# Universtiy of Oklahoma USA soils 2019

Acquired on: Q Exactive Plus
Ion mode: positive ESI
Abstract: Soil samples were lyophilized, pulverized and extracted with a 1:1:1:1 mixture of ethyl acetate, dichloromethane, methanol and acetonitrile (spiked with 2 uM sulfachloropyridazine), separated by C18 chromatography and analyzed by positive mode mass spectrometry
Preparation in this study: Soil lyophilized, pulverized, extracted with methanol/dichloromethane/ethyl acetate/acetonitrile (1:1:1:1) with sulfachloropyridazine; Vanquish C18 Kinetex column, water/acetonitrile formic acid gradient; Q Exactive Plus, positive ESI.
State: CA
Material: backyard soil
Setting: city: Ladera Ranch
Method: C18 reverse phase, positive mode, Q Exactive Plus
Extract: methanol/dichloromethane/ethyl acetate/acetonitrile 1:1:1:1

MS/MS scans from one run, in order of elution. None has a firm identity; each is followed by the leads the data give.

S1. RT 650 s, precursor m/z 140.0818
Major: m/z 56.050 [C3H6N+ (loss of C3H4N2O)]; 59.061 [C2H7N2+ (loss of C4H3NO)]; 70.066 [C4H8N+ (loss of C2H2N2O)]; 84.081 [C5H10N+ (loss of CN2O)]; 100.051 [C3H6N3O+ (loss of C3H4)]; 100.087; 111.092; 112.087 [C5H10N3+ (loss of CO)]; 118.967; 125.107
Moderate: m/z 59.931; 96.081; 97.076 [C5H9N2+ (loss of HNCO)]; 99.092
ID: Tentative composition C6H10N3O+.

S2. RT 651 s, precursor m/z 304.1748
Major: m/z 113.060 [C6H9O2+ (*CCOC(=O)C(=C)C)]
Moderate: m/z 91.055 [C7H7+]
Minor: m/z 58.066; 69.034 [C4H5O+ (*C(=O)C(=C)C)]
ID: [M+NH4]+ of C14H22O6, probably C=C(C)C(=O)OCCOCCOCCOC(=O)C(=C)C. Likely class: Carboxylic acids and derivatives.
Structure candidates for C14H22O6 [M+NH4]+, most likely first: C=C(C)C(=O)OCCOCCOCCOC(=O)C(=C)C: 0.75 | other: 0.25

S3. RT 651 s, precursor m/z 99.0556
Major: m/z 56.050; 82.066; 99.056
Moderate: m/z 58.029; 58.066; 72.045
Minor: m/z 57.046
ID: Likely formula C4H6N2O ([M+H]+, ion C4H7N2O+).

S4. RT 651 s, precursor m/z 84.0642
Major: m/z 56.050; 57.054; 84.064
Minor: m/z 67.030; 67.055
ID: Neutral losses: HCN to 57.054.

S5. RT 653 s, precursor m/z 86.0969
Major: m/z 58.066 [C3H8N+ (loss of C2H4)]; 86.097 [precursor]
Moderate: m/z 69.058; 69.070 [C5H9+ (loss of NH3)]; 71.061
Minor: m/z 55.019; 55.055 [C4H7+ (loss of CH5N)]; 59.069; 68.050; 69.034; 69.045; 69.053; 70.066 [C4H8N+ (loss of CH4)]; 71.074
ID: Likely formula C5H11N ([M+H]+, ion C5H12N+). Likely class: Organonitrogen compounds.

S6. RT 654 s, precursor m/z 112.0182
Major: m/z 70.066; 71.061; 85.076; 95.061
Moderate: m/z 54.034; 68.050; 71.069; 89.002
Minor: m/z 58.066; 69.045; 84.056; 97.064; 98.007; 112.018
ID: No annotation.

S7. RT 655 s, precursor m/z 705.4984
Major: m/z 57.071 [C4H9+]; 71.086 [C5H11+]; 327.077 [C18H16O4P+]; 705.499 [precursor]
Moderate: m/z 85.102 [C6H13+]; 453.217; 579.358 [C36H52O4P+]
Minor: m/z 153.070 [C12H9+]; 233.036 [C12H10O3P+]; 251.045
ID: Tentative composition C45H70O4P+.
Structure candidates for C45H69O4P [M+H]+, most likely first: tris(2-nonylphenyl) phosphate, CCCCCCCCCc1ccccc1OP(=O)(Oc1ccccc1CCCCCCCCC)Oc1ccccc1CCCCCCCCC: 0.09 | tris[2-(7-methyloctyl)phenyl] phosphate, CC(C)CCCCCCc1ccccc1OP(=O)(Oc1ccccc1CCCCCCC(C)C)Oc1ccccc1CCCCCCC(C)C: 0.07 | tris(4-nonylphenyl) phosphate, CCCCCCCCCc1ccc(OP(=O)(Oc2ccc(CCCCCCCCC)cc2)Oc2ccc(CCCCCCCCC)cc2)cc1: 0.07 | CCCCCCC(C)(C)c1ccc(OP(=O)(Oc2ccc(C(C)(C)CCCCCC)cc2)Oc2ccc(C(C)(C)CCCCCC)cc2)cc1 (in silico): 0.04 | other: 0.73

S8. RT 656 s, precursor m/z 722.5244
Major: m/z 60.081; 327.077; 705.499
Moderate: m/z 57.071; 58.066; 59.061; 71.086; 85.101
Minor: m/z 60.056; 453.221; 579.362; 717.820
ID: Neutral losses: NH3 to 705.499. Ranked ion formulas (unconfirmed): C47H68N3O3+ (score 0.66, explains 82%). Under C47H68N3O3+: peaks explained: 705.499 C47H65N2O3+, 327.077 C20H11N2O3+, 85.101 C6H13+, 71.086 C5H11+, 60.081 C3H10N+, 59.061 C2H7N2+, 58.066 C3H8N+, 57.071 C4H9+.

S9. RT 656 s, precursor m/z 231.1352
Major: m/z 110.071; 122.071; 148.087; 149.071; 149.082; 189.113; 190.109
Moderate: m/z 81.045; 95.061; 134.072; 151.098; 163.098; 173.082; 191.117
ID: Ranked ion formulas (unconfirmed): C11H15N6+ (score 0.70, explains 95%). Under C11H15N6+: main product ions: 190.109 C9H12N5+, 189.113 C10H13N4+, 173.082 C9H9N4+, 163.098 C8H11N4+, 151.098 C7H11N4+, 149.082 C7H9N4+, 148.087 C8H10N3+, 134.072 C7H8N3+, 122.071 C6H8N3+, 110.071 C5H8N3+, 95.061 C5H7N2+, 81.045 C4H5N2+.

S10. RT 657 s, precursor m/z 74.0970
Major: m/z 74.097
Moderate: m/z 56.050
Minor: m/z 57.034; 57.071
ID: Tentative composition C4H12N+.

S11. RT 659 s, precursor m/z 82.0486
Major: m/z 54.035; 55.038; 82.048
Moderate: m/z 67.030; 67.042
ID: Neutral losses: HCN to 55.038.

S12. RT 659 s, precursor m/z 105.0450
Major: m/z 64.019 [C4H2N+ (loss of C2H3N)]; 105.045 [precursor]
Moderate: m/z 55.019
Minor: m/z 78.035 [C5H4N+ (loss of HCN)]
ID: Tentative composition C6H5N2+. This scan alone may not settle the call.

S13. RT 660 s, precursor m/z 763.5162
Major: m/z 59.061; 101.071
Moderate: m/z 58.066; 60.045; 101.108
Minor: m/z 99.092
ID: Fragments with one fitting formula: 101.108 C5H13N2+, 101.071 C4H9N2O+, 99.092 C5H11N2+, 60.045 C2H6NO+, 59.061 C2H7N2+, 58.066 C3H8N+.

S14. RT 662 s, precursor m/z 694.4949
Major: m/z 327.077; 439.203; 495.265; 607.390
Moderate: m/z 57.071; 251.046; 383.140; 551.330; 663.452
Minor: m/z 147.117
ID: Neutral losses: CH5N to 663.452. Fragments with one fitting formula: 147.117 C11H15+, 57.071 C4H9+.

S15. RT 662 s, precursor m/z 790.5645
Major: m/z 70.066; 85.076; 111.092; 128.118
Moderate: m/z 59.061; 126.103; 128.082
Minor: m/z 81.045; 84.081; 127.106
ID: Fragments with one fitting formula: 128.118 C6H14N3+, 128.082 C5H10N3O+, 126.103 C6H12N3+, 111.092 C6H11N2+, 85.076 C4H9N2+, 84.081 C5H10N+, 81.045 C4H5N2+, 70.066 C4H8N+, 59.061 C2H7N2+.
